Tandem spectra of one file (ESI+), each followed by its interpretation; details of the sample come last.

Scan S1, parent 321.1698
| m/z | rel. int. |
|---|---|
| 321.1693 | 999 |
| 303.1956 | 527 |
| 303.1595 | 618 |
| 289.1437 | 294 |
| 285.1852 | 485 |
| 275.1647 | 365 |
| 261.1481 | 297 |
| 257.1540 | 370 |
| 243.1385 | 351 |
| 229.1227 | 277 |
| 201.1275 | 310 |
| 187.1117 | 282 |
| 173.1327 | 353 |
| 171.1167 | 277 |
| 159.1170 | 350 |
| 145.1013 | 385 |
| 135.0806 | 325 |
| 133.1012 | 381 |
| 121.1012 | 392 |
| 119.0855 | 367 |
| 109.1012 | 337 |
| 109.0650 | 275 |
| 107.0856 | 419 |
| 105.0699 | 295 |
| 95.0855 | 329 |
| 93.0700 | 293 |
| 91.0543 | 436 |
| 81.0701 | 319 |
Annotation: Likely formula C18H24O5 ([M+H]+, ion C18H25O5+). Retention 524 s.
Annotated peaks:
81.0701: C6H9+
91.0543: C7H7+
93.0700: C7H9+
95.0855: C7H11+
105.0699: C8H9+
107.0856: C8H11+
109.0650: C7H9O+
109.1012: C8H13+
119.0855: C9H11+
121.1012: C9H13+
133.1012: C10H13+
135.0806: C9H11O+
145.1013: C11H13+
159.1170: C12H15+
171.1167: C13H15+
173.1327: C13H17+
187.1117: C13H15O+
201.1275: C14H17O+
229.1227: C15H17O2+
243.1385: C16H19O2+
257.1540: C17H21O2+
261.1481: C16H21O3+
275.1647: C17H23O3+
289.1437: C17H21O4+
303.1595: C18H23O4+
321.1693: precursor

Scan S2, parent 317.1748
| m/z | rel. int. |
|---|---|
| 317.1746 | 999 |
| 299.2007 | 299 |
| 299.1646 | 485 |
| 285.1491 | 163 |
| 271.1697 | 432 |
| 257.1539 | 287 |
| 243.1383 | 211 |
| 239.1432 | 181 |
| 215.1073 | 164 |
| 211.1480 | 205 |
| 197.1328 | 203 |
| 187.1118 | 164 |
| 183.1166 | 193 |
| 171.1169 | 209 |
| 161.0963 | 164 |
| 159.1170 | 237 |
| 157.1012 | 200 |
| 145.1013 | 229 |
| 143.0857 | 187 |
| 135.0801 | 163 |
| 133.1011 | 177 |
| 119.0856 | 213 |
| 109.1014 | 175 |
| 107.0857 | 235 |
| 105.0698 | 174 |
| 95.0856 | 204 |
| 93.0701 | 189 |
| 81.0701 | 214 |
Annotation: Likely formula C19H24O4 ([M+H]+, ion C19H25O4+). Retention 524 s.
Annotated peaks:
81.0701: C6H9+
93.0701: C7H9+
95.0856: C7H11+
105.0698: C8H9+
107.0857: C8H11+
109.1014: C8H13+
119.0856: C9H11+
133.1011: C10H13+
135.0801: C9H11O+
143.0857: C11H11+
145.1013: C11H13+
157.1012: C12H13+
159.1170: C12H15+
161.0963: C11H13O+
171.1169: C13H15+
183.1166: C14H15+
187.1118: C13H15O+
197.1328: C15H17+
211.1480: C16H19+
215.1073: C14H15O2+
239.1432: C17H19O+
243.1383: C16H19O2+
257.1539: C17H21O2+
271.1697: C18H23O2+
285.1491: C18H21O3+
299.1646: C19H23O3+
317.1746: precursor

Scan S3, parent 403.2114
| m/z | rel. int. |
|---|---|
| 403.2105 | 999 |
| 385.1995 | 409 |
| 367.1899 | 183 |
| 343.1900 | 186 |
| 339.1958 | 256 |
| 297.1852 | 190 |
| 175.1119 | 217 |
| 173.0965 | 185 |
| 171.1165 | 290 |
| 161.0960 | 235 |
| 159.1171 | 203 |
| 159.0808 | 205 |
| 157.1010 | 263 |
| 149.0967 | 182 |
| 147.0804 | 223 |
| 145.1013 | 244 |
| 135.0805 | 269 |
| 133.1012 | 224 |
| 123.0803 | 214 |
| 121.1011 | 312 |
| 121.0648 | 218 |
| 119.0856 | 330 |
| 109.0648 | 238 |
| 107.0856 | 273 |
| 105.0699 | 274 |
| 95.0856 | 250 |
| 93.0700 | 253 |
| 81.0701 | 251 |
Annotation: Composition C23H31O6+; not identified further. Retention 528 s.
Annotated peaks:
81.0701: C6H9+
93.0700: C7H9+
95.0856: C7H11+
105.0699: C8H9+
107.0856: C8H11+
109.0648: C7H9O+
119.0856: C9H11+
121.0648: C8H9O+
121.1011: C9H13+
123.0803: C8H11O+
133.1012: C10H13+
135.0805: C9H11O+
145.1013: C11H13+
147.0804: C10H11O+
149.0967: C10H13O+
157.1010: C12H13+
159.0808: C11H11O+
159.1171: C12H15+
161.0960: C11H13O+
171.1165: C13H15+
173.0965: C12H13O+
175.1119: C12H15O+
297.1852: C20H25O2+
339.1958: C22H27O3+
343.1900: C21H27O4+
367.1899: C23H27O4+
403.2105: precursor

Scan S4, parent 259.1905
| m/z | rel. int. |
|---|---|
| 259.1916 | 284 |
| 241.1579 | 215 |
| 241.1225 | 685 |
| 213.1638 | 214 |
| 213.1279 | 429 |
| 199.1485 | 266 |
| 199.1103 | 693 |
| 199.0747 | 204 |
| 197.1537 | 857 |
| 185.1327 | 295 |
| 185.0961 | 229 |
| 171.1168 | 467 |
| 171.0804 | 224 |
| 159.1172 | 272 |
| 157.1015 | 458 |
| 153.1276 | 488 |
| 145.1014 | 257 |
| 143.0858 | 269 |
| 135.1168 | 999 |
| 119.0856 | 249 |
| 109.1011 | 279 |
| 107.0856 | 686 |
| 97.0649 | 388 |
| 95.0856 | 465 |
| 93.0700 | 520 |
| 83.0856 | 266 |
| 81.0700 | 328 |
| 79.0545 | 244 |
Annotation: Likely formula C14H26O4 ([M+H]+, ion C14H27O4+). Retention 529 s.
Annotated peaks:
79.0545: C6H7+
81.0700: C6H9+
83.0856: C6H11+
93.0700: C7H9+
95.0856: C7H11+
97.0649: C6H9O+
107.0856: C8H11+
109.1011: C8H13+
119.0856: C9H11+
135.1168: C10H15+
143.0858: C11H11+
145.1014: C11H13+
153.1276: C10H17O+
157.1015: C12H13+
159.1172: C12H15+
171.1168: C13H15+
197.1537: C12H21O2+
259.1916: precursor
Ranked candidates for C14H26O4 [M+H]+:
C=CCCCCCCCC(=O)OCCOCCO (in silico) (13%)
other (87%)

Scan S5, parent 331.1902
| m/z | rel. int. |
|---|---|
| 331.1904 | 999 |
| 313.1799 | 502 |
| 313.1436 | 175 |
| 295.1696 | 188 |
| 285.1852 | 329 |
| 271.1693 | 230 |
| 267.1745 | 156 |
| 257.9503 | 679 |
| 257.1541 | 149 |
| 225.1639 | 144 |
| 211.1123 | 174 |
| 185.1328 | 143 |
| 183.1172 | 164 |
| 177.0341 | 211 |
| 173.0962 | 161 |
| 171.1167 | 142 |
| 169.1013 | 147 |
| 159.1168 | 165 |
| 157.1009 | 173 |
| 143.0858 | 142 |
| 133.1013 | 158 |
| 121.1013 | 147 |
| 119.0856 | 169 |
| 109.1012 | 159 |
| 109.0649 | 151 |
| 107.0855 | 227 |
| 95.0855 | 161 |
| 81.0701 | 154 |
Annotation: Composition C20H27O4+; not identified further. Retention 529 s.
Annotated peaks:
81.0701: C6H9+
95.0855: C7H11+
107.0855: C8H11+
109.0649: C7H9O+
109.1012: C8H13+
119.0856: C9H11+
121.1013: C9H13+
133.1013: C10H13+
143.0858: C11H11+
157.1009: C12H13+
159.1168: C12H15+
169.1013: C13H13+
171.1167: C13H15+
173.0962: C12H13O+
183.1172: C14H15+
185.1328: C14H17+
211.1123: C15H15O+
225.1639: C17H21+
257.1541: C17H21O2+
267.1745: C19H23O+
271.1693: C18H23O2+
285.1852: C19H25O2+
295.1696: C20H23O2+
313.1799: C20H25O3+
331.1904: precursor

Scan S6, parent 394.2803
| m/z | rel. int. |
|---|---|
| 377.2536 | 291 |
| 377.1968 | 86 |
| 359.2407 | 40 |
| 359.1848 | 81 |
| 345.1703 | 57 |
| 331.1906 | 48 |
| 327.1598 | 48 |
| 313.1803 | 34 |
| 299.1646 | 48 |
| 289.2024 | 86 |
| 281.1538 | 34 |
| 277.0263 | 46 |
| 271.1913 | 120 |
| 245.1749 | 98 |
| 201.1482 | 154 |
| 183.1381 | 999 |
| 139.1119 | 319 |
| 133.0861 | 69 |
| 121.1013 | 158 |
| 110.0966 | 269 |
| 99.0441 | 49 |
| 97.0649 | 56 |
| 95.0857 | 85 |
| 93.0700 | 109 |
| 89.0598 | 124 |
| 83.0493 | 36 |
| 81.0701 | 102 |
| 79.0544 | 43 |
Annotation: Ion formula probably C19H40NO7+. Retention 531 s.
Annotated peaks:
79.0544: C6H7+
81.0701: C6H9+
89.0598: C4H9O2+
93.0700: C7H9+
95.0857: C7H11+
97.0649: C6H9O+
99.0441: C5H7O2+
121.1013: C9H13+
133.0861: C6H13O3+
139.1119: C9H15O+
183.1381: C11H19O2+
201.1482: C11H21O3+
245.1749: C13H25O4+
377.2536: C19H37O7+

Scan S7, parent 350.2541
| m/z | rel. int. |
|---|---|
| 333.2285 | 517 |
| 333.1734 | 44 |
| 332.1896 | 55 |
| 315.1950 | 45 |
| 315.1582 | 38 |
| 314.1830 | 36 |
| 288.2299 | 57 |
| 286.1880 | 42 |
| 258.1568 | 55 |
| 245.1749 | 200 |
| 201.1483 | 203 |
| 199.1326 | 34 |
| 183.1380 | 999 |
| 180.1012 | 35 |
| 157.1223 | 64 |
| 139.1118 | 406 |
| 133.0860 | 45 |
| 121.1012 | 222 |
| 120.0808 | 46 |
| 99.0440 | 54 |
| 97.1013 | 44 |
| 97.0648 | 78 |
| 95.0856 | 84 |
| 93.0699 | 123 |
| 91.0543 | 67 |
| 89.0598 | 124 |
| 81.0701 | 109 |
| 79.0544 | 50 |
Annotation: Likely formula C17H32O6 ([M+NH4]+, ion C17H36NO6+). Retention 531 s.
Annotated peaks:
79.0544: C6H7+
81.0701: C6H9+
89.0598: C4H9O2+
91.0543: C7H7+
93.0699: C7H9+
95.0856: C7H11+
97.0648: C6H9O+
97.1013: C7H13+
99.0440: C5H7O2+
121.1012: C9H13+
133.0860: C6H13O3+
139.1118: C9H15O+
157.1223: C9H17O2+
183.1380: C11H19O2+
201.1483: C11H21O3+
245.1749: C13H25O4+

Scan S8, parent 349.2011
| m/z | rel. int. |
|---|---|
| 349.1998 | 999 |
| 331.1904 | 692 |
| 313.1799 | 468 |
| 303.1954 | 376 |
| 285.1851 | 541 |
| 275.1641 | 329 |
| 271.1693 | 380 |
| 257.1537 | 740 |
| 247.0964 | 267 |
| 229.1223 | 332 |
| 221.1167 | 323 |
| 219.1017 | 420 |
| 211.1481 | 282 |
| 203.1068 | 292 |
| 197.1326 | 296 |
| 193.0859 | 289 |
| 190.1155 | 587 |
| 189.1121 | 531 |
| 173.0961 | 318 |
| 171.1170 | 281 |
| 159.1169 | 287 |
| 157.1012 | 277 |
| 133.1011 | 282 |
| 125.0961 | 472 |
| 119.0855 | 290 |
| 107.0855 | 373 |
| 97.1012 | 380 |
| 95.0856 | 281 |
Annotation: Likely formula C20H28O5 ([M+H]+, ion C20H29O5+). Retention 533 s.
Annotated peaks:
95.0856: C7H11+
97.1012: C7H13+
107.0855: C8H11+
119.0855: C9H11+
125.0961: C8H13O+
133.1011: C10H13+
157.1012: C12H13+
159.1169: C12H15+
171.1170: C13H15+
173.0961: C12H13O+
189.1121: C9H17O4+
193.0859: C11H13O3+
197.1326: C15H17+
203.1068: C13H15O2+
211.1481: C16H19+
219.1017: C13H15O3+
221.1167: C13H17O3+
229.1223: C15H17O2+
247.0964: C14H15O4+
257.1537: C17H21O2+
271.1693: C18H23O2+
275.1641: C17H23O3+
285.1851: C19H25O2+
303.1954: C19H27O3+
313.1799: C20H25O3+
331.1904: C20H27O4+
349.1998: precursor

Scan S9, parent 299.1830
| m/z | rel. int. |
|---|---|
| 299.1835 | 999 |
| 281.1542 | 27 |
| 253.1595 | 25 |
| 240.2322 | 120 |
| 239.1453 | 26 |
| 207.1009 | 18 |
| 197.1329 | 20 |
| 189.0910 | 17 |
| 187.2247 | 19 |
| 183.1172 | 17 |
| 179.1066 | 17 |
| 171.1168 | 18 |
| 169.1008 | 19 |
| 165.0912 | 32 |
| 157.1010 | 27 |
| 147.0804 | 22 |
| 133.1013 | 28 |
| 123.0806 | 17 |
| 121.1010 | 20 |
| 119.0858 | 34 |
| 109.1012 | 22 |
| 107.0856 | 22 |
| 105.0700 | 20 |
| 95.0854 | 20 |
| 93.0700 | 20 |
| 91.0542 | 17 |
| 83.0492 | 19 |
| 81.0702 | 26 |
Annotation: Likely formula C14H28O5 ([M+Na]+, ion C14H28NaO5+). Class: Fatty Acyls. Another ion of the same compound would help confirm this. Retention 533 s.
Annotated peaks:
81.0702: C6H9+
83.0492: C5H7O+
91.0542: C7H7+
93.0700: C7H9+
95.0854: C7H11+
105.0700: C8H9+
107.0856: C8H11+
109.1012: C8H13+
119.0858: C9H11+
121.1010: C9H13+
123.0806: C8H11O+
133.1013: C10H13+
147.0804: C10H11O+
157.1010: C12H13+
171.1168: C13H15+
179.1066: C11H15O2+
299.1835: precursor

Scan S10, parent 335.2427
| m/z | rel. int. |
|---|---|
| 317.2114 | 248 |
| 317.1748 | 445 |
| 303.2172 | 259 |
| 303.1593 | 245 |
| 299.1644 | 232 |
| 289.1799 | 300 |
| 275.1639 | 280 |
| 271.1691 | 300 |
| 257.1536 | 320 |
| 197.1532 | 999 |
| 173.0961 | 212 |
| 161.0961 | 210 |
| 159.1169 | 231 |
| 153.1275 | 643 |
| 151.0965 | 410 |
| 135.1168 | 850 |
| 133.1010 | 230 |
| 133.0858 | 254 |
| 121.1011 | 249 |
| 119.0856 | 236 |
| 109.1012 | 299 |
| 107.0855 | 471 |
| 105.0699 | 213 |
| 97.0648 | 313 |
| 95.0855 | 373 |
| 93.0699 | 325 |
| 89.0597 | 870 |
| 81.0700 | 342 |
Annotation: Likely formula C17H34O6 ([M+H]+, ion C17H35O6+). Retention 534 s.
Annotated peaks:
81.0700: C6H9+
89.0597: C4H9O2+
93.0699: C7H9+
95.0855: C7H11+
97.0648: C6H9O+
105.0699: C8H9+
107.0855: C8H11+
109.1012: C8H13+
119.0856: C9H11+
121.1011: C9H13+
133.0858: C6H13O3+
133.1010: C10H13+
135.1168: C10H15+
151.0965: C6H15O4+
153.1275: C10H17O+
159.1169: C12H15+
161.0961: C11H13O+
173.0961: C12H13O+
303.2172: C16H31O5+

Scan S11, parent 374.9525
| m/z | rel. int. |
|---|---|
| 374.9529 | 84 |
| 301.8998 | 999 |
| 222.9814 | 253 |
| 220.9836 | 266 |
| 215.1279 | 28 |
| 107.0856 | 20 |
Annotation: Tentative formulas, best first: C16H9BrClN2O2+, score 0.10. Retention 537 s.

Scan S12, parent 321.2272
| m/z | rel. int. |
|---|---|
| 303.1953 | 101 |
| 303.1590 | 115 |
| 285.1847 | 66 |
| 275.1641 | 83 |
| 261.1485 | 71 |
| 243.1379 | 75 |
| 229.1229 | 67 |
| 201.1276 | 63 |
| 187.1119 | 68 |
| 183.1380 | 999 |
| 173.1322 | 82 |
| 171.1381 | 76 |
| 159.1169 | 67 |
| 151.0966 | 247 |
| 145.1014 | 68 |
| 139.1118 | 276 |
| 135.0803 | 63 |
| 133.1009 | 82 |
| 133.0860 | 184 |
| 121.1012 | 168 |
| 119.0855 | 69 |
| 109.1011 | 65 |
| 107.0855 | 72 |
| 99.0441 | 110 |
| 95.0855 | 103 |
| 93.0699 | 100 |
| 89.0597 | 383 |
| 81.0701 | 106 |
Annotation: Likely formula C16H32O6 ([M+H]+, ion C16H33O6+). Retention 537 s.
Annotated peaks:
81.0701: C6H9+
89.0597: C4H9O2+
93.0699: C7H9+
95.0855: C7H11+
99.0441: C5H7O2+
107.0855: C8H11+
109.1011: C8H13+
119.0855: C9H11+
121.1012: C9H13+
133.0860: C6H13O3+
133.1009: C10H13+
135.0803: C9H11O+
139.1118: C9H15O+
145.1014: C11H13+
151.0966: C6H15O4+
159.1169: C12H15+
171.1381: C10H19O2+
173.1322: C13H17+

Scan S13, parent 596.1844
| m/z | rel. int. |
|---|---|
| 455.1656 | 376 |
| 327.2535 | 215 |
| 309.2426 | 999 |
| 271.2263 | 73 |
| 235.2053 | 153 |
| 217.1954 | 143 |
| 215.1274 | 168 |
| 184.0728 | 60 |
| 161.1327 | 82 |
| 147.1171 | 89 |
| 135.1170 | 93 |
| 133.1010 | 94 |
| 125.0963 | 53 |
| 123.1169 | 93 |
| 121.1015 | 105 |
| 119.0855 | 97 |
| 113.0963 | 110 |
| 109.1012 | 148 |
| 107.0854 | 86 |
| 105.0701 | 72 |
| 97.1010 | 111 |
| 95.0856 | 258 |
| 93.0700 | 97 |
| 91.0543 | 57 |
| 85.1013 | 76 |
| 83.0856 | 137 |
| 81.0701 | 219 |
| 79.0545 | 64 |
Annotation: Mass differences fit C2H8NO4P to 455.1656. Small ions: 161.1327 C12H17+, 147.1171 C11H15+, 135.1170 C10H15+, 133.1010 C10H13+, 125.0963 C8H13O+, 123.1169 C9H15+, 121.1015 C9H13+, 119.0855 C9H11+, 113.0963 C7H13O+, 109.1012 C8H13+, 107.0854 C8H11+, 105.0701 C8H9+, 97.1010 C7H13+, 95.0856 C7H11+, 93.0700 C7H9+, 91.0543 C7H7+, 85.1013 C6H13+, 83.0856 C6H11+, 81.0701 C6H9+, 79.0545 C6H7+. Retention 539 s.

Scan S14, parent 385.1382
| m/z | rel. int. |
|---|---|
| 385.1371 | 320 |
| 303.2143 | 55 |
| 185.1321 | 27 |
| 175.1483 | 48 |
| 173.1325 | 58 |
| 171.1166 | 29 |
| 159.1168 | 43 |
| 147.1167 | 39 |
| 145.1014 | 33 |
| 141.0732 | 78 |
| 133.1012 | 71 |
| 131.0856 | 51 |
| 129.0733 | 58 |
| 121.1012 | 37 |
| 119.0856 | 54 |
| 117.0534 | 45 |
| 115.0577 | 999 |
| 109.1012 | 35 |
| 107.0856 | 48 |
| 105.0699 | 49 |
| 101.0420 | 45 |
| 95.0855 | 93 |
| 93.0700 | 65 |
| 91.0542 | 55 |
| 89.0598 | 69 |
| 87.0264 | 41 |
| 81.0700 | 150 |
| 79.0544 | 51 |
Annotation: Small ions: 173.1325 C13H17+, 133.1012 C10H13+, 131.0856 C10H11+, 119.0856 C9H11+, 95.0855 C7H11+, 93.0700 C7H9+, 91.0542 C7H7+, 89.0598 C4H9O2+, 81.0700 C6H9+, 79.0544 C6H7+. Retention 540 s.

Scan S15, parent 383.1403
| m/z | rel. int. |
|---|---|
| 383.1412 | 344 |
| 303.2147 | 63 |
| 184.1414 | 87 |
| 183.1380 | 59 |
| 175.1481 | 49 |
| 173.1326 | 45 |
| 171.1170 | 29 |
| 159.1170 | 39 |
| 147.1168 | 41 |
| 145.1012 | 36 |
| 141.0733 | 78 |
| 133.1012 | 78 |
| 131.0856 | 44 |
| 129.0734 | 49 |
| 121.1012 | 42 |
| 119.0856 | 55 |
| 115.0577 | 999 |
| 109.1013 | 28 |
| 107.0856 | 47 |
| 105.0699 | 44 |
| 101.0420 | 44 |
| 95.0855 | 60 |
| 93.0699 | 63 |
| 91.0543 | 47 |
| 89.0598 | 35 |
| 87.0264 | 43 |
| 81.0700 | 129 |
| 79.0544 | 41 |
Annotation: Small ions: 133.1012 C10H13+, 119.0856 C9H11+, 95.0855 C7H11+, 93.0699 C7H9+, 81.0700 C6H9+. Retention 540 s.

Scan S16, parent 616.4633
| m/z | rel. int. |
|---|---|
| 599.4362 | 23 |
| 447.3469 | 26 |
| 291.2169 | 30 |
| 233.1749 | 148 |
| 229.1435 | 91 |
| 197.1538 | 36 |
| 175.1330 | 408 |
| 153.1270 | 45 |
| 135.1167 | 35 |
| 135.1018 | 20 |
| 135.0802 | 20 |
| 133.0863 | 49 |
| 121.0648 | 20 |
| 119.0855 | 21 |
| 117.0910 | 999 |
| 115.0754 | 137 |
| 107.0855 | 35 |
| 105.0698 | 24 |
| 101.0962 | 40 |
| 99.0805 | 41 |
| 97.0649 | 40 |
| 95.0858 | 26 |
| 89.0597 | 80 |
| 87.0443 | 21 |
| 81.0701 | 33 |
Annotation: [M+NH4]+ of C30H62O11; probably PPG (10), CC(O)COC(C)COC(C)COC(C)COC(C)COC(C)COC(C)COC(C)COC(C)COC(C)CO or a near isomer. Class: Organooxygen compounds. Retention 545 s.
Annotated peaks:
89.0597: C4H9O2+
99.0805: C6H11O+
101.0962: C6H13O+
115.0754: C6H11O2+
117.0910: C6H13O2+
133.0863: C6H13O3+
153.1270: C10H17O+
175.1330: C9H19O3+
229.1435: C12H21O4+
233.1749: C12H25O4+
Ranked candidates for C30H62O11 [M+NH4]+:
PPG (10), CC(O)COC(C)COC(C)COC(C)COC(C)COC(C)COC(C)COC(C)COC(C)COC(C)CO (46%)
CC(O)COC(C)COC(C)COC(C)COC(C)COCC(C)OCC(C)OCC(C)OCC(C)OCC(C)O (5%)
other (49%)

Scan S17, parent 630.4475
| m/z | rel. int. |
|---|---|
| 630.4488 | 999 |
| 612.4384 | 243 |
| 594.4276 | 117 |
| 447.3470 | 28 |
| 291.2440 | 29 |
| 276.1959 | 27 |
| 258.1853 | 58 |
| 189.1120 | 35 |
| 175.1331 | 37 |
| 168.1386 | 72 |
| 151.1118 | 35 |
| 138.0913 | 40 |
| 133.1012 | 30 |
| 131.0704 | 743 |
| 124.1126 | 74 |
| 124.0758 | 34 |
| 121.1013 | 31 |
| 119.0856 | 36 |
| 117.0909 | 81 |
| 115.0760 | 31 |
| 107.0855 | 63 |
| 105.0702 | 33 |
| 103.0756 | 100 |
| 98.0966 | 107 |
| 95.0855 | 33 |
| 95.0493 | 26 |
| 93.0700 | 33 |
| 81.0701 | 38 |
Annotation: Ion formula probably C36H60N3O6+. Retention 546 s.
Annotated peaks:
81.0701: C6H9+
93.0700: C7H9+
95.0855: C7H11+
98.0966: C6H12N+
103.0756: C5H11O2+
105.0702: C8H9+
107.0855: C8H11+
115.0760: C6H11O2+
117.0909: C6H13O2+
119.0856: C9H11+
121.1013: C9H13+
124.0758: C7H10NO+
124.1126: C8H14N+
131.0704: C6H11O3+
133.1012: C10H13+
138.0913: C8H12NO+
151.1118: C10H15O+
168.1386: C10H18NO+
175.1331: C9H19O3+
189.1120: C9H17O4+
258.1853: C17H24NO+
594.4276: C36H56N3O4+
612.4384: C36H58N3O5+
630.4488: precursor
Ranked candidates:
CCC1C=CCCC2(CC3CCC4C(C(=O)OCCCCCCCCCCCCCC(=O)O)C5(CCCC(C)O5)NC(=[N+]34)N2)O1 as [M+H]+ (7%)
CC1NC(CC(CC=O)C2CCCC(CO)CCC(O)(CC(=O)O)CNC3(C)CCNC(Cc4cccc(c4)C2)C3)CCC1O as [M+H]+ (in silico) (5%)
other (88%)

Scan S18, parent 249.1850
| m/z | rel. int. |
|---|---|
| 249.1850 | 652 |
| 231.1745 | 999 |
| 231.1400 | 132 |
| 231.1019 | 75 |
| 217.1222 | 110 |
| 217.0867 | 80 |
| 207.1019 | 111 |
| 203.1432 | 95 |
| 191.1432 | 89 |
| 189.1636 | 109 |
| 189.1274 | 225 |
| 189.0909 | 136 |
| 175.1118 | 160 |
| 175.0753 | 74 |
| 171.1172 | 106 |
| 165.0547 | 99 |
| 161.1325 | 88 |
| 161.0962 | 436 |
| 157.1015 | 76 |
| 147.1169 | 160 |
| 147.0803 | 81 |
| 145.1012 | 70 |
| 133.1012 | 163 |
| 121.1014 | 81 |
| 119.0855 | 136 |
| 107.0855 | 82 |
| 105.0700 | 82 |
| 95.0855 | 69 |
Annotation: Likely formula C16H24O2 ([M+H]+, ion C16H25O2+). Retention 548 s.
Annotated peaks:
95.0855: C7H11+
105.0700: C8H9+
107.0855: C8H11+
119.0855: C9H11+
121.1014: C9H13+
133.1012: C10H13+
145.1012: C11H13+
147.0803: C10H11O+
147.1169: C11H15+
161.0962: C11H13O+
161.1325: C12H17+
171.1172: C13H15+
175.1118: C12H15O+
189.1274: C13H17O+
189.1636: C14H21+
191.1432: C13H19O+
203.1432: C14H19O+
231.1745: C16H23O+
249.1850: precursor

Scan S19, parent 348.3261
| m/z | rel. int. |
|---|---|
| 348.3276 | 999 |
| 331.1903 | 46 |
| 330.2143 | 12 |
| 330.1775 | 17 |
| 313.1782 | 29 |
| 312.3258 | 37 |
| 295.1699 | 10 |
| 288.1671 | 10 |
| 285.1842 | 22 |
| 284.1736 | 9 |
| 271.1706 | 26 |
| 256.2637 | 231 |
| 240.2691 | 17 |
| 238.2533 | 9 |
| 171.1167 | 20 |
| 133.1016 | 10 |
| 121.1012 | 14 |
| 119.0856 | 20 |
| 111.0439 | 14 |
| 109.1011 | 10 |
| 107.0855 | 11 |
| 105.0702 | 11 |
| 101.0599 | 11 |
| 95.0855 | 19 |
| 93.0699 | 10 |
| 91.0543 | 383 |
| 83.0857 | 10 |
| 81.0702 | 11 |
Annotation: Likely formula C23H42NO ([M]+, ion C23H42NO+). Class: Benzene and substituted derivatives. Retention 550 s.
Annotated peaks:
91.0543: C7H7+
95.0855: C7H11+
119.0856: C9H11+
171.1167: C13H15+
240.2691: C16H34N+
256.2637: C16H34NO+
348.3276: precursor
Ranked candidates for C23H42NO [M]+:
CCCCCCCCCCCCC(O)C[N+](C)(C)Cc1ccccc1 (in silico) (11%)
other (89%)

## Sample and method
Source given for the study: environmental samples
Acquired on: Q Exactive
Sample: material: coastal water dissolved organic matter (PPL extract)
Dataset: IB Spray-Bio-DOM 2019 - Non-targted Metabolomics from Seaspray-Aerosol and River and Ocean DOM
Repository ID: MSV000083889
